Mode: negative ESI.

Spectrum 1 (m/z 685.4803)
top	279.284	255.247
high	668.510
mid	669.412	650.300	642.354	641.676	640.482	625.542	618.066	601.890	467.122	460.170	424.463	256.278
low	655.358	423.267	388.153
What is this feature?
Tentative composition C38H70O8P-. A better scan would help confirm this. Some main peaks are unassigned, so the spectrum may be mixed. tR 5972 s. Collision energy 35.

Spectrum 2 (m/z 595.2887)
top	315.209 [C17H32O3P-]
high	577.336	241.006	223.055
mid	580.351	579.385	578.720	575.219	551.636	541.365	535.369	533.609	531.203	527.316	508.491	506.400	333.133 [C11H26O9P-]
low	549.581	469.656	433.460	340.109	314.141
What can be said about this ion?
Tentative composition C27H48O12P-. (p = 0.72). tR 5977 s. Collision energy 35.

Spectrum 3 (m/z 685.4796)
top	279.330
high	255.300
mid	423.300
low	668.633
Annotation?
Tentative composition C38H70O8P-. A better scan would help confirm this. Some main peaks are unassigned, so the spectrum may be mixed. tR 5993 s. Collision energy 35.

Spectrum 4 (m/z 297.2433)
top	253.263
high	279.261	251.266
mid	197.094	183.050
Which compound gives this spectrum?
Tentative composition C18H33O3-. Some main peaks are unassigned, so the spectrum may be mixed. tR 6068 s. Collision energy 35.

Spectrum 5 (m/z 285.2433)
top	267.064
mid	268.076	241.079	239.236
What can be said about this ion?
Tentative composition C17H33O3-. Some main peaks are unassigned, so the spectrum may be mixed. tR 6054 s. Collision energy 35.

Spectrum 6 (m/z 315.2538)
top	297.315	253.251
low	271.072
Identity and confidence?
Tentative composition C18H35O4-. tR 6038 s. Collision energy 35.

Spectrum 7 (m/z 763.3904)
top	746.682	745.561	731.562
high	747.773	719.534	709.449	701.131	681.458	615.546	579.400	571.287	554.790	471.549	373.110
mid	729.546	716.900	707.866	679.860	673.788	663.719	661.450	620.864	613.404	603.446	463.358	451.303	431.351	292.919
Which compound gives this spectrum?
Tentative composition C40H59O14-. Some main peaks are unassigned, so the spectrum may be mixed. tR 6006 s. Collision energy 35.

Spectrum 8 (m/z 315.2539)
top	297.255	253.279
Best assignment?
Tentative composition C18H35O4-. Some main peaks are unassigned, so the spectrum may be mixed. tR 6041 s. Collision energy 35.

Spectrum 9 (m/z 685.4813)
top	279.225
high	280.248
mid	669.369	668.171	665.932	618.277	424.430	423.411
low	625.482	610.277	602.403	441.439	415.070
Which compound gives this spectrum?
Tentatively CCCCCC=CCC=CCCCCCCCC(=O)OC(COC(=O)CCCCCCCCCCCCCCC)COP(=O)(O)OC or a related isomer (C38H71O8P, [M-H]-). Class: Glycerophospholipids. (p = 0.57). tR 5975 s. Collision energy 35.

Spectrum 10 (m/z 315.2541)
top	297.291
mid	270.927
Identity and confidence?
Tentative composition C18H35O4-. Some main peaks are unassigned, so the spectrum may be mixed. tR 6002 s. Collision energy 35.

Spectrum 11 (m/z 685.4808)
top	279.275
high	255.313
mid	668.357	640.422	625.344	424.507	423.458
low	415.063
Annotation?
Tentative composition C38H70O8P-. A better scan would help confirm this. Some main peaks are unassigned, so the spectrum may be mixed. tR 5978 s. Collision energy 35.

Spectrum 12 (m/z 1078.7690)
top	750.663 [C46H88NO6-]	749.766
high	748.519
Best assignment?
Tentatively the lipid PS 53:5 (C59H106NO10P, [M+CH3COO]-). (p = 0.55). tR 5999 s. Collision energy 35.

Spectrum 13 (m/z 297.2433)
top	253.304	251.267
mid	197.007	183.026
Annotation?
Tentative composition C18H33O3-. Some main peaks are unassigned, so the spectrum may be mixed. tR 6070 s. Collision energy 35.

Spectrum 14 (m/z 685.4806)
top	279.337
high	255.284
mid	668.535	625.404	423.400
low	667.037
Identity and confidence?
Tentative composition C38H70O8P-. A better scan would help confirm this. Some main peaks are unassigned, so the spectrum may be mixed. tR 5996 s. Collision energy 35.

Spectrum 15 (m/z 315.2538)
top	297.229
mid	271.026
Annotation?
Tentative composition C18H35O4-. Some main peaks are unassigned, so the spectrum may be mixed. tR 5996 s. Collision energy 35.

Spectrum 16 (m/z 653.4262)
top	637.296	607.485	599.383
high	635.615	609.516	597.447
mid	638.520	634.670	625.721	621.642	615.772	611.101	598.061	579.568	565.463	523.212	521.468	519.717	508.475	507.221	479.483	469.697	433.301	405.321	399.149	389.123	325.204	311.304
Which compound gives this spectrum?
Tentative composition C36H61O10-. Some main peaks are unassigned, so the spectrum may be mixed. tR 6046 s. Collision energy 35.

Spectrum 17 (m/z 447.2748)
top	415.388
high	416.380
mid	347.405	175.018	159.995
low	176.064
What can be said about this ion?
Tentative composition C26H39O6-. Some main peaks are unassigned, so the spectrum may be mixed. tR 6003 s. Collision energy 35.

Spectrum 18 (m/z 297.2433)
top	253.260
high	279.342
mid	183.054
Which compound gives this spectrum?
C18H33O3-; most likely C18H34O3 as [M-H]-. No structure assigned. Some main peaks are unassigned, so the spectrum may be mixed. tR 5978 s. Collision energy 35.

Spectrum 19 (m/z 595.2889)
top	315.102 [C21H15O3-]	241.099 [C12H18O3P-]
high	577.293	549.268	279.261
mid	590.471	579.389	578.377	576.652	567.366	551.435	534.839	531.088	523.530	459.173	433.353	415.398	409.493	385.036	353.182 [C15H29O9-]	223.009 [C6H7O9-]
low	557.559	552.450	550.461	539.378	526.968	521.360	333.227
Which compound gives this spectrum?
Tentative composition C27H48O12P-. A better scan would help confirm this. (p = 0.71). tR 5983 s. Collision energy 35.

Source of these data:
Listed for the study as a whole: Petroselinum crispum, blank sample
Instrument: LTQ-FT (Thermo Fisher Scientific)
Sample metadata: treatment: cultivation shelf grown, 15N labeled; cultivar: Paramount; organism: Petroselinum crispum
Project: LC-MS analysis of parsley
Repository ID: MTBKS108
